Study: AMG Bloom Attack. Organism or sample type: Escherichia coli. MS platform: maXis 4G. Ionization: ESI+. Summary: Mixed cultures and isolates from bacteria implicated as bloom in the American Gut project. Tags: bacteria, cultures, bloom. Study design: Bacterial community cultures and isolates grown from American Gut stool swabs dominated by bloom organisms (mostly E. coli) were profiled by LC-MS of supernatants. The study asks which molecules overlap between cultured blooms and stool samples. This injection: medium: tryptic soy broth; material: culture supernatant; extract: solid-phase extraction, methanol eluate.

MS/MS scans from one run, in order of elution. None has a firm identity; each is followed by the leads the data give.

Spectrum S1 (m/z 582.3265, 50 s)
129.1016/41% [C6H13N2O+], 130.1057/6%, 137.0728/5%, 165.1370/4% [C10H17N2+], 215.1405/8%, 240.1465/6%, 284.9452/4%, 314.0637/5%, 359.1215/4% [C13H19N4O8+], 369.1968/6% [C13H29N4O8+],
397.4395/4%, 408.0602/4%, 451.4906/6%, 465.0074/6%, 465.2483/8%, 472.8490/5%, 549.3867/8%, 582.3264/100% [C26H44N7O8+ precursor]
Annotation?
Likely formula C26H43N7O8 ([M+H]+, ion C26H44N7O8+). Likely class: Polypeptides. This scan alone may not settle the call. Estimated probability 0.92.

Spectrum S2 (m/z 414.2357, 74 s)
84.9573/12%, 117.0742/13%, 130.0430/8%, 143.1278/10% [C6H15N4+], 147.0705/10%, 157.9695/9%, 162.0086/9%, 170.9829/14%, 188.9872/9%, 215.0521/16%,
244.1290/100% [C10H18N3O4+], 245.1302/18%, 248.0373/10%, 310.7589/13%, 311.9028/10%, 317.3786/9%, 320.9627/16%, 350.8716/9%
Annotation?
Likely formula C18H31N5O6 ([M+H]+, ion C18H32N5O6+). Likely class: Polypeptides. This scan alone may not settle the call. Estimated probability 0.92.
Ranked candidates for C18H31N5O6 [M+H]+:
- CCC(C)C(NC(=O)CN)C(=O)N1CCCC1C(=O)NC(CCC(N)=O)C(=O)O (in silico) (10%)
- CC(C)CC(NC(=O)CN)C(=O)N1CCCC1C(=O)NC(CCC(N)=O)C(=O)O (in silico) (4%)
- other (86%)

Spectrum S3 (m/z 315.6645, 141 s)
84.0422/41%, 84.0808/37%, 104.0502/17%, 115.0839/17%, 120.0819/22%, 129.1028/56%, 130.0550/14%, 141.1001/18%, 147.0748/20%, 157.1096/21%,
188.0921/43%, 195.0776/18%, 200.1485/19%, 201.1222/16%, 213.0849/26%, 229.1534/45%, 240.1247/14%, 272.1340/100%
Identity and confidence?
Low-mass fragments fit 84.0808 C5H10N+. Formula: undetermined. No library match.

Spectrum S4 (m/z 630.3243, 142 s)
76.0621/8%, 84.0798/29% [C5H10N+], 120.0782/14%, 129.1002/33%, 130.0486/8% [C5H8NO3+], 135.0860/8%, 147.0747/40%, 215.1410/8%, 227.0969/8% [C5H15N4O6+], 244.1280/80%,
304.1656/10% [C16H22N3O3+], 339.0357/8%, 391.1993/16%, 470.1811/8%, 474.2414/9%, 503.2489/11% [C25H35N4O7+], 585.2390/7%, 630.3228/100% [C30H44N7O8+ precursor]
Which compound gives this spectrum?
Likely formula C30H43N7O8 ([M+H]+, ion C30H44N7O8+). This scan alone may not settle the call. Estimated probability 0.87.
Ranked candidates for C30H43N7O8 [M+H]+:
- NCCCCC(NC(=O)C1CCC(=O)N1)C(=O)NC(Cc1ccccc1)C(=O)N1CCCC1C(=O)NC(CCC(N)=O)C(=O)O (in silico) (17%)
- other (83%)

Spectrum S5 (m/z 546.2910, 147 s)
84.0452/16% [C4H6NO+], 116.0729/17%, 120.0816/13% [C8H10N+], 127.0864/11% [C6H11N2O+], 136.0743/53% [C8H10NO+], 143.1170/12% [C7H15N2O+], 195.1118/23% [C10H15N2O2+], 215.1436/23% [C15H19O+], 233.1271/42% [C13H17N2O2+], 246.0906/10% [C17H12NO+],
254.1524/10% [C17H20NO+], 261.1225/100% [C14H17N2O3+], 262.1226/32% [C18H16NO+], 268.1555/21%, 279.1393/22% [C19H19O2+], 311.1499/11%, 376.1859/100%, 377.1844/36% [C18H25N4O5+]
Best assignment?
Likely formula C27H39N5O7 ([M+H]+, ion C27H40N5O7+). Likely class: Polypeptides. This scan alone may not settle the call. Estimated probability 0.93.

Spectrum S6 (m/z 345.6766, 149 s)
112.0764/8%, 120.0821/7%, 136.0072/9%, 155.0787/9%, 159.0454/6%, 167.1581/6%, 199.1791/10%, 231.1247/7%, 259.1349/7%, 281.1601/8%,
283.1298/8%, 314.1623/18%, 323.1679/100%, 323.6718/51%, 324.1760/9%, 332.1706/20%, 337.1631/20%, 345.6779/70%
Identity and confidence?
Formula: undetermined. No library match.

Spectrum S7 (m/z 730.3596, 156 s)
84.0811/5% [C5H10N+], 120.0821/4% [C8H10N+], 126.0553/3% [C6H8NO2+], 129.1001/6%, 130.0862/4% [C6H12NO2+], 147.1111/15%, 167.0790/14%, 215.0836/4%, 217.1321/10% [C13H17N2O+], 221.1064/4%,
235.1196/6%, 244.1644/22% [C11H22N3O3+], 257.0962/3%, 266.1208/4%, 395.2276/5%, 428.2079/3%, 728.4168/6%, 730.3571/100% [C35H52N7O8S+ precursor]
Best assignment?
Likely formula C35H51N7O8S ([M+H]+, ion C35H52N7O8S+). This scan alone may not settle the call. Estimated probability 0.77.
Ranked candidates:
- CSCCC(NC(=O)C(N)CCC(=O)O)C(=O)N1CCCC1C(=O)NC(Cc1ccccc1)C(=O)N1CCCC1C(=O)NC(CCCCN)C(=O)O as [M+H-H2O]+ (9%)
- CSCCC(NC(=O)C1CCC(=O)N1)C(=O)N1CCCC1C(=O)NC(Cc1ccccc1)C(=O)N1CCCC1C(=O)NC(CCCCN)C(=O)O as [M+H]+ (in silico) (8%)
- other (83%)
